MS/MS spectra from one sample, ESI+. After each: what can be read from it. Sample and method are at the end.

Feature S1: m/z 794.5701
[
60.082 ... 3
86.097 ... 17 C5H12N+
125.000 ... 11 C2H6O4P+
184.074 ... 100 C5H15NO4P+
185.077 ... 3
794.573 ... 11 precursor
]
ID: Ion formula probably C45H81NO8P+. (p = 0.62). Eluted at 401 s.

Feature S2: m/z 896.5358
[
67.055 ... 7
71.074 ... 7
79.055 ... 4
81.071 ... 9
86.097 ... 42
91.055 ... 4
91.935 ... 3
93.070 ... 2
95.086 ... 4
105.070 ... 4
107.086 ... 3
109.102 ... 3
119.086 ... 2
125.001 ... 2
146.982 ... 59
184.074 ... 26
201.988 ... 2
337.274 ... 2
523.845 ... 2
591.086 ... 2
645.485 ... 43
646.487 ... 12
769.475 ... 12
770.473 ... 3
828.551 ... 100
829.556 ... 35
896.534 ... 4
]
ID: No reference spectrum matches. Formula: undetermined. Fragments with one fitting formula: 86.097 C5H12N+, 81.071 C6H9+, 67.055 C5H7+. Eluted at 373 s.

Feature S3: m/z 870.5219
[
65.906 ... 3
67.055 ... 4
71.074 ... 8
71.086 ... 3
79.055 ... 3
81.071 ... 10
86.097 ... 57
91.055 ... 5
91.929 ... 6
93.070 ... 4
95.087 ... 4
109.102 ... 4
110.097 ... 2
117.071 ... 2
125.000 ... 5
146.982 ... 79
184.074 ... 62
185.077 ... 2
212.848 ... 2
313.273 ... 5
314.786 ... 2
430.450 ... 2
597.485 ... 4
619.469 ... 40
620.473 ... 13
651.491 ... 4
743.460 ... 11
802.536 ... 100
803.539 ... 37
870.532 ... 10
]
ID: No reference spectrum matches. Formula: undetermined. Fragments with one fitting formula: 86.097 C5H12N+, 81.071 C6H9+. Eluted at 373 s.

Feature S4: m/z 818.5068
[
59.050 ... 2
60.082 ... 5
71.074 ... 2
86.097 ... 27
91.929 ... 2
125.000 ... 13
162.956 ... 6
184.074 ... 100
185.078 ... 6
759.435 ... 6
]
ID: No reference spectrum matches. Formula: undetermined. Fragments with one fitting formula: 86.097 C5H12N+, 60.082 C3H10N+. Eluted at 375 s.

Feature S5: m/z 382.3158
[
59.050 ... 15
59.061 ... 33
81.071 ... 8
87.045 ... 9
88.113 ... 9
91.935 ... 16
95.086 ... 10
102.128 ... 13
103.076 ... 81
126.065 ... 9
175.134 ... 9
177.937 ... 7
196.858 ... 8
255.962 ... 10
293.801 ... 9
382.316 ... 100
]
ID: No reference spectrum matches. Formula: undetermined. Fragments with one fitting formula: 103.076 C5H11O2+, 102.128 C6H16N+, 95.086 C7H11+, 88.113 C5H14N+, 87.045 C4H7O2+, 81.071 C6H9+, 59.061 C2H7N2+, 59.050 C3H7O+. Eluted at 382 s.

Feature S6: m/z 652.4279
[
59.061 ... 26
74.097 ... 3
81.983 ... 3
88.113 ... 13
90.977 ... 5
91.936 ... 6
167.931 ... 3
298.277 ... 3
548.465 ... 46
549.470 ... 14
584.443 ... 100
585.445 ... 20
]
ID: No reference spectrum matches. Formula: undetermined. Fragments with one fitting formula: 88.113 C5H14N+, 59.061 C2H7N2+. Eluted at 382 s.

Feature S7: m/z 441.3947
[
57.071 ... 42 C4H9+
59.061 ... 100
71.086 ... 53 C5H11+
74.097 ... 8
85.102 ... 22 C6H13+
101.061 ... 45 C5H9O2+
111.045 ... 49 C6H7O2+
124.877 ... 6
129.055 ... 62 C6H9O3+
147.066 ... 44 C6H11O4+
241.180 ... 7 C14H25O3+
272.078 ... 6
311.258 ... 7 C19H35O3+ loss of C8H18O
]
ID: Ion C27H53O4+, likely [M+H]+ of C27H52O4; structure open. Likely class: Fatty Acyls. (p = 0.90). Eluted at 397 s.
Ranked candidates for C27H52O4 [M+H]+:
CCCCCCCCCCCCCOC(=O)CCCCC(=O)OCCCCCCCC (in silico), p=0.14
not listed, p=0.86

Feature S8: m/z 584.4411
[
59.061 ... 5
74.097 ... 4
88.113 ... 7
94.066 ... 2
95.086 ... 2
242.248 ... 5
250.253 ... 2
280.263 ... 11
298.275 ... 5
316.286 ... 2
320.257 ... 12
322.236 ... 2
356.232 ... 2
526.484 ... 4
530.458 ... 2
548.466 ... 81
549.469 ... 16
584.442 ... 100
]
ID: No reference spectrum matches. Formula: undetermined. Precursor loses HCl to 548.466. Fragments with one fitting formula: 88.113 C5H14N+, 59.061 C2H7N2+. Eluted at 378 s.

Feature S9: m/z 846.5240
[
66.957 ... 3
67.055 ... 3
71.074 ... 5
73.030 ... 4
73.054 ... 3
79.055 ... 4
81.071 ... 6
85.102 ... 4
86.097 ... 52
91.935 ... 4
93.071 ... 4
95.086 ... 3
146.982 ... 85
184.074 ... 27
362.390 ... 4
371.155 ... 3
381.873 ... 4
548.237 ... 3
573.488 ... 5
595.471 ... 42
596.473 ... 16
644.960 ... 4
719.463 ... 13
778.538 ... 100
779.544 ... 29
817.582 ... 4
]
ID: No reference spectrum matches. Formula: undetermined. Fragments with one fitting formula: 86.097 C5H12N+, 81.071 C6H9+. Eluted at 398 s.

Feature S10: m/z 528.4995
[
55.055 ... 2
57.071 ... 54 C4H9+
59.061 ... 100
71.086 ... 70 C5H11+
72.089 ... 2
83.050 ... 3
85.102 ... 46 C6H13+
88.113 ... 3
99.118 ... 6 C7H15+
101.060 ... 28 C5H9O2+
111.045 ... 31 C6H7O2+
113.133 ... 7 C8H17+
129.055 ... 33 C6H9O3+
147.065 ... 22 C6H11O4+
299.278 ... 3
311.258 ... 36
312.263 ... 2
329.270 ... 11 C19H37O4+ loss of C13H29N
511.473 ... 15 C32H63O4+ loss of NH3
512.477 ... 3
]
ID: Ion C32H66NO4+, likely [M+NH4]+ of C32H62O4; structure open. Likely class: Fatty Acyls. (p = 0.90). Eluted at 389 s.
Ranked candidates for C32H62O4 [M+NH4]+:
bis(11-methyldodecyl) hexanedioate, CC(C)CCCCCCCCCCOC(=O)CCCCC(=O)OCCCCCCCCCCC(C)C, p=0.16
ditridecyl hexanedioate, CCCCCCCCCCCCCOC(=O)CCCCC(=O)OCCCCCCCCCCCCC, p=0.12
not listed, p=0.72

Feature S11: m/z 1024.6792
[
82.066 ... 4 C5H8N+
85.029 ... 2
252.268 ... 11 C17H34N+
264.269 ... 100 C18H34N+
265.272 ... 10
282.279 ... 11 C18H36NO+
502.499 ... 3
520.510 ... 35
521.514 ... 8
682.559 ... 3
844.616 ... 4 C46H86NO12+ loss of C6H12O6
1006.669 ... 13 C52H96NO17+ loss of H2O
1007.665 ... 4
]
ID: Ion C52H98NO18+, likely [M+H]+ of C52H97NO18; structure open. (p = 0.99). Eluted at 396 s.
Ranked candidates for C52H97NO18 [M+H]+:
CCCCCCCCCCCCCC=CC(O)C(COC1OC(CO)C(OC2OC(CO)C(OC3OC(CO)C(O)C(O)C3O)C(O)C2O)C(O)C1O)NC(=O)CCCCCCCCCCCCCCC, p=0.29
iGb3Cer d18:1/16:0, CCCCCCCCCCCCCC=CC(O)C(COC1OC(CO)C(OC2OC(CO)C(O)C(OC3OC(CO)C(O)C(O)C3O)C2O)C(O)C1O)NC(=O)CCCCCCCCCCCCCCC, p=0.09
CCCCCCCCCCCCCC=CC(O)C(COC1OC(COC2OC(COC3OC(CO)C(O)C(O)C3O)C(O)C(O)C2O)C(O)C(O)C1O)NC(=O)CCCCCCCCCCCCCCC, p=0.05
not listed, p=0.57

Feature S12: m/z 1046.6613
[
86.097 ... 3 C5H12N+
87.871 ... 2
111.943 ... 2
146.982 ... 4
447.660 ... 2
521.420 ... 2
535.510 ... 2
570.603 ... 2
647.674 ... 3 C44H87O2+
722.557 ... 3 C40H77NNaO8+
884.601 ... 20 C44H86NO16+ loss of C8H11NaO2
944.078 ... 3
1046.660 ... 100 precursor
]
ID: Ion C52H97NNaO18+, likely [M+Na]+ of C52H97NO18; structure open. (p = 0.73). Eluted at 399 s.
Ranked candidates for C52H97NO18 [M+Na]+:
CCCCCCCCCCCCCC=CC(O)C(COC1OC(CO)C(OC2OC(CO)C(OC3OC(CO)C(O)C(O)C3O)C(O)C2O)C(O)C1O)NC(=O)CCCCCCCCCCCCCCC, p=0.09
CCCCCCCCCCCCCCCCCCCCCCCCCCC=CC(O)C(COC1OC(CO)C(OC2OC(CO)C(OC3OC(CO)C(O)C(O)C3O)C(O)C2O)C(O)C1O)NC(=O)CC, p=0.05
iGb3Cer d18:1/16:0, CCCCCCCCCCCCCC=CC(O)C(COC1OC(CO)C(OC2OC(CO)C(O)C(OC3OC(CO)C(O)C(O)C3O)C2O)C(O)C1O)NC(=O)CCCCCCCCCCCCCCC, p=0.05
CCCC=CC(O)C(COC1OC(CO)C(OC2OC(CO)C(OC3OC(CO)C(O)C(O)C3O)C(O)C2O)C(O)C1O)NC(=O)CCCCCCCCCCCCCCCCCCCCCCCCC, p=0.04
CCCCCCCCCCCCCCCCCCCCCCCCCC=CC(O)C(COC1OC(CO)C(OC2OC(CO)C(OC3OC(CO)C(O)C(O)C3O)C(O)C2O)C(O)C1O)NC(=O)CCC, p=0.04
not listed, p=0.73

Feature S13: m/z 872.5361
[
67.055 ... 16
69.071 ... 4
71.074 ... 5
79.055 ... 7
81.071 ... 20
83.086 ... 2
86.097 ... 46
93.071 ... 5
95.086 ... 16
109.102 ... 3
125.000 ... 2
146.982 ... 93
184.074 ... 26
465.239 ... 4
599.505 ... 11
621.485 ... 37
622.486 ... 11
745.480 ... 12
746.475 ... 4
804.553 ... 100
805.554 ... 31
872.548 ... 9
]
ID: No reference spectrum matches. Formula: undetermined. Fragments with one fitting formula: 95.086 C7H11+, 93.071 C7H9+, 86.097 C5H12N+, 81.071 C6H9+, 79.055 C6H7+, 67.055 C5H7+. Eluted at 385 s.

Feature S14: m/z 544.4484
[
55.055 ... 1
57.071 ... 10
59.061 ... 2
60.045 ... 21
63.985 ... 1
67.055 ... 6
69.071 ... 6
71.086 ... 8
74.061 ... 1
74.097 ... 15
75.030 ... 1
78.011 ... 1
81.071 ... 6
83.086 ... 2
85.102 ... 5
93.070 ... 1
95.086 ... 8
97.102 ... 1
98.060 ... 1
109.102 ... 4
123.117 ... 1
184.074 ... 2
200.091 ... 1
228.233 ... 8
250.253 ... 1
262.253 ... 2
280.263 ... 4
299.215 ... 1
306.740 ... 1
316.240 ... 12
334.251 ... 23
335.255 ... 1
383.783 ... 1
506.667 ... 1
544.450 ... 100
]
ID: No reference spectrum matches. Ranked ion formulas (unconfirmed): C33H58N3O3+ 0.44. Fragments with one fitting formula: 123.117 C9H15+, 109.102 C8H13+, 95.086 C7H11+, 85.102 C6H13+, 83.086 C6H11+, 81.071 C6H9+, 74.097 C4H12N+, 74.061 C3H8NO+, 71.086 C5H11+, 69.071 C5H9+, 67.055 C5H7+, 60.045 C2H6NO+, 59.061 C2H7N2+, 57.071 C4H9+, 55.055 C4H7+. Eluted at 404 s.

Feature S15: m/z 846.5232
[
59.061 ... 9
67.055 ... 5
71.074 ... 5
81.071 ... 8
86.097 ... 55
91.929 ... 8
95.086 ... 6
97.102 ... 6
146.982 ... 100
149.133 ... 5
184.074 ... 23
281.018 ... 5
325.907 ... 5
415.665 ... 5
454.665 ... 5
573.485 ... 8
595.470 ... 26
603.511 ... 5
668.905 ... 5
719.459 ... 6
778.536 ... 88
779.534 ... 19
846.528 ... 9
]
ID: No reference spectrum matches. Formula: undetermined. Fragments with one fitting formula: 97.102 C7H13+, 95.086 C7H11+, 86.097 C5H12N+, 81.071 C6H9+, 67.055 C5H7+, 59.061 C2H7N2+. Eluted at 372 s.

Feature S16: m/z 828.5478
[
67.055 ... 12 C5H7+
69.071 ... 4 C5H9+
71.074 ... 11
71.086 ... 10 C5H11+
79.055 ... 8 C6H7+
81.071 ... 11 C6H9+
83.086 ... 5 C6H11+
85.102 ... 6 C6H13+
86.097 ... 80 C5H12N+
87.101 ... 3
91.055 ... 12 C7H7+
93.071 ... 8 C7H9+
95.086 ... 11 C7H11+
105.070 ... 6 C8H9+
107.086 ... 2
109.102 ... 4 C8H13+
117.070 ... 5 C9H9+
119.086 ... 4 C9H11+
125.000 ... 7
131.086 ... 6 C10H11+
143.086 ... 2
145.102 ... 3
146.982 ... 100 C2H5NaO4P+
159.117 ... 3
184.074 ... 51
185.077 ... 4
441.239 ... 2
513.242 ... 3
623.503 ... 6
645.485 ... 45
646.491 ... 14
769.478 ... 37 C43H71NaO8P+ loss of C3H9N
770.479 ... 12
828.552 ... 100 precursor
]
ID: Ion C46H80NNaO8P+, likely [M+Na]+ of C46H80NO8P; structure open. Likely class: Glycerophospholipids. (p = 0.85). Eluted at 403 s.

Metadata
Source: Homo sapiens
Study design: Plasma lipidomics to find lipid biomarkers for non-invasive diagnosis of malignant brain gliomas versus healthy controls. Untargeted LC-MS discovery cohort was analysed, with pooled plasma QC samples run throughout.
Material: plasma
Extract: chloroform/methanol (2:1)
Dataset: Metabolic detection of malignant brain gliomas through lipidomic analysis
